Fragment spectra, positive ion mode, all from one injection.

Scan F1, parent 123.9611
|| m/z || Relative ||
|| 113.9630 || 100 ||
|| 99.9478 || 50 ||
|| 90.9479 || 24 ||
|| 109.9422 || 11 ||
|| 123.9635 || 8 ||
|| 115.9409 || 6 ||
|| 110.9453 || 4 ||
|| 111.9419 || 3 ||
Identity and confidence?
Reads as inorganic or metal-containing ion. RT = 4.3 min

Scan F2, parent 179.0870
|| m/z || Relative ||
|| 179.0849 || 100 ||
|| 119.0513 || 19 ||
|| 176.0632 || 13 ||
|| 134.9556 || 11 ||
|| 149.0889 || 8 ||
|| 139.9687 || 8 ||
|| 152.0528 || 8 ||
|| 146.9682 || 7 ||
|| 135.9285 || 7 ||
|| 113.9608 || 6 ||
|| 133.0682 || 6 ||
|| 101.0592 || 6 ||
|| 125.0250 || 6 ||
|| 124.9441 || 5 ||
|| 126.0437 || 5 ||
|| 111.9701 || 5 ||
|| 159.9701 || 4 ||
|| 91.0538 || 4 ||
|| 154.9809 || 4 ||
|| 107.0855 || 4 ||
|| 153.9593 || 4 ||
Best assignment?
Not annotated. RT = 4.4 min

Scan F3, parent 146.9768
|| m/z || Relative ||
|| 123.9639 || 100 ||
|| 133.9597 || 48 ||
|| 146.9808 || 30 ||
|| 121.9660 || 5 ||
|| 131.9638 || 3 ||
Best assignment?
Reads as inorganic or metal-containing ion. RT = 4.4 min

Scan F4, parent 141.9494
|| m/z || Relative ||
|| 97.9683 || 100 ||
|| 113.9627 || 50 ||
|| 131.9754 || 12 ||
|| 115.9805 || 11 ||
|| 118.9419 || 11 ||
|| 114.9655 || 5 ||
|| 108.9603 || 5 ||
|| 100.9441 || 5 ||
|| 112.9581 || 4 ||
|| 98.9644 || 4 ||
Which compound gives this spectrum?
Reads as inorganic or metal-containing ion. RT = 4.5 min

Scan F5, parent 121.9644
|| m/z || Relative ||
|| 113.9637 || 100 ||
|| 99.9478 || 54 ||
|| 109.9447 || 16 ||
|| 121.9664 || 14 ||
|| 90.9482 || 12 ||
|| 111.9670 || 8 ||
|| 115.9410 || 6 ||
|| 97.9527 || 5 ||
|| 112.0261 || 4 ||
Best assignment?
Reads as inorganic or metal-containing ion. RT = 4.5 min

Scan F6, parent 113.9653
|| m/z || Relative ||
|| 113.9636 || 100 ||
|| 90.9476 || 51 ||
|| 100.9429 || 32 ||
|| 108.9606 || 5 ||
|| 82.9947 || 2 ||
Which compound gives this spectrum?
Probably not a sample metabolite as such: iron adduct ion, FeC2H4NO+. RT = 4.5 min

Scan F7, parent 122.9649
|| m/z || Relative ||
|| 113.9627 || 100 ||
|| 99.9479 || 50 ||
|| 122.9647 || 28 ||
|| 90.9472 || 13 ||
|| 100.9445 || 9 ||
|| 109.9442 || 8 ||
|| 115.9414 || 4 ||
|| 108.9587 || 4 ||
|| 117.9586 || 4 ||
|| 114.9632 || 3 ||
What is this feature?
Reads as inorganic or metal-containing ion. RT = 4.6 min

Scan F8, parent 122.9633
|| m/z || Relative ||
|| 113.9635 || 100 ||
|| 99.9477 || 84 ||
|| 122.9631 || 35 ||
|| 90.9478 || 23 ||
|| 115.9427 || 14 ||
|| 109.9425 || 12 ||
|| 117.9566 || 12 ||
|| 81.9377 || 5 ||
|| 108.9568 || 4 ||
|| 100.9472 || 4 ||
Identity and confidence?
Reads as inorganic or metal-containing ion. RT = 4.7 min

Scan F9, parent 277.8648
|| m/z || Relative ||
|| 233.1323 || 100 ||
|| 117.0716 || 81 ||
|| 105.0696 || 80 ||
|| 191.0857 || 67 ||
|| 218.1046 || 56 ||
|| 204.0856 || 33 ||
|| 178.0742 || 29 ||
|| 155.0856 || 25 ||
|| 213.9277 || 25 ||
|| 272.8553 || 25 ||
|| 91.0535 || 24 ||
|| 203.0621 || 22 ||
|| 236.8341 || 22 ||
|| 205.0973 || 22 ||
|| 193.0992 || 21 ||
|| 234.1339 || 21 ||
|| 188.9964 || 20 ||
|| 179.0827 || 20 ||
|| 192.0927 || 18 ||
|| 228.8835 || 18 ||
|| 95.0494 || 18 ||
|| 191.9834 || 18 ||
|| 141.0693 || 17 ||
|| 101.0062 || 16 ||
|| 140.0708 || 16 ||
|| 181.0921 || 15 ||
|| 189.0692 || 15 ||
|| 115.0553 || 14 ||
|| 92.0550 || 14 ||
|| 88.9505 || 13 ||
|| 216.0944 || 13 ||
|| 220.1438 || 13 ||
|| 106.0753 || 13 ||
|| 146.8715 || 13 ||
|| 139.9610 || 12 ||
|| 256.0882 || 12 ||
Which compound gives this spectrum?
No annotation. RT = 4.7 min

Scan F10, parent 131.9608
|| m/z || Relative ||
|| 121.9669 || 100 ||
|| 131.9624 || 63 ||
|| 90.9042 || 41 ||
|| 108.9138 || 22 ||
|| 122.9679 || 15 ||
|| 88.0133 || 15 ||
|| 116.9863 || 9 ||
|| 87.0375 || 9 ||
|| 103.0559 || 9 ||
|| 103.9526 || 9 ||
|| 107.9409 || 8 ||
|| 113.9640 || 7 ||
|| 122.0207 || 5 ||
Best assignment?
Reads as inorganic or metal-containing ion. RT = 4.8 min

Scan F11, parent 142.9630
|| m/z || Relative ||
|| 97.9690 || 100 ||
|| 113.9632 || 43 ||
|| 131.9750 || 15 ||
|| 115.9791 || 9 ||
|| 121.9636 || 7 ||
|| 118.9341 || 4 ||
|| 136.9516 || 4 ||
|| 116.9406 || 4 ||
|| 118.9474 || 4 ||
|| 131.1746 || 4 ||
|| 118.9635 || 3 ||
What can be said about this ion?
Reads as inorganic or metal-containing ion. RT = 4.8 min

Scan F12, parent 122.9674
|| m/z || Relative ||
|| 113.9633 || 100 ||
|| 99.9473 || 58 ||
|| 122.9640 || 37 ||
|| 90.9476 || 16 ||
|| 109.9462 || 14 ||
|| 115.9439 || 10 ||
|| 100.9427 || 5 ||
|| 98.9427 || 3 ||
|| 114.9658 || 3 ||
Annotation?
Reads as inorganic or metal-containing ion. RT = 4.8 min

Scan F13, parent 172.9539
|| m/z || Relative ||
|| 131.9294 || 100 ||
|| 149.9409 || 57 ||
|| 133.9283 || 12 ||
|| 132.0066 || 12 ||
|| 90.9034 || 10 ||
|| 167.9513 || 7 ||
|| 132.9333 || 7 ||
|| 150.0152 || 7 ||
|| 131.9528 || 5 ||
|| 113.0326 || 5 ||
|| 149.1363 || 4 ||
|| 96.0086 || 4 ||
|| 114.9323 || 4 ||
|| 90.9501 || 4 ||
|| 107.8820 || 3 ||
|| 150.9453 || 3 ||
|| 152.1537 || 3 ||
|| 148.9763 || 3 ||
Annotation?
Reads as inorganic or metal-containing ion. RT = 4.9 min

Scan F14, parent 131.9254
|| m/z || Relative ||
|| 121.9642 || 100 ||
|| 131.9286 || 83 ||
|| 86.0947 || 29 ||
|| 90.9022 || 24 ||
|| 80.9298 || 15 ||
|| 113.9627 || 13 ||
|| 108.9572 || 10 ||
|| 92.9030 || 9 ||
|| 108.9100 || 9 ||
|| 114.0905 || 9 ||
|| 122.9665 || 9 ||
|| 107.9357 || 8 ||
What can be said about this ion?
Reads as inorganic or metal-containing ion. RT = 4.9 min

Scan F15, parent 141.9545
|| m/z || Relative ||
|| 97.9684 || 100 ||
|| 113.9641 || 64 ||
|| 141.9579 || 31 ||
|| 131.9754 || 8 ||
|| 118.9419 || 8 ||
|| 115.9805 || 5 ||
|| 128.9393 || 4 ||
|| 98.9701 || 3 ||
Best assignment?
Reads as inorganic or metal-containing ion. RT = 5.0 min

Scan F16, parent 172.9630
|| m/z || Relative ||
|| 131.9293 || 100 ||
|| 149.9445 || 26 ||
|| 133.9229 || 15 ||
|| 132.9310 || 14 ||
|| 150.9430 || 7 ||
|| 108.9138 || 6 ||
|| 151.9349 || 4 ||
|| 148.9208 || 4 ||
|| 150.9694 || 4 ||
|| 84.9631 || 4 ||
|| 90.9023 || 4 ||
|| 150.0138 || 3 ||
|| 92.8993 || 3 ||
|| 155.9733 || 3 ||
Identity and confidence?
Reads as inorganic or metal-containing ion. RT = 5.0 min

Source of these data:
Source given for the study: Homo sapiens
Instrument: maXis
Study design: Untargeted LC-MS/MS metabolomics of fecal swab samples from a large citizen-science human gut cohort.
Dataset: AmericanGut3K dataset
Tags: Fecal
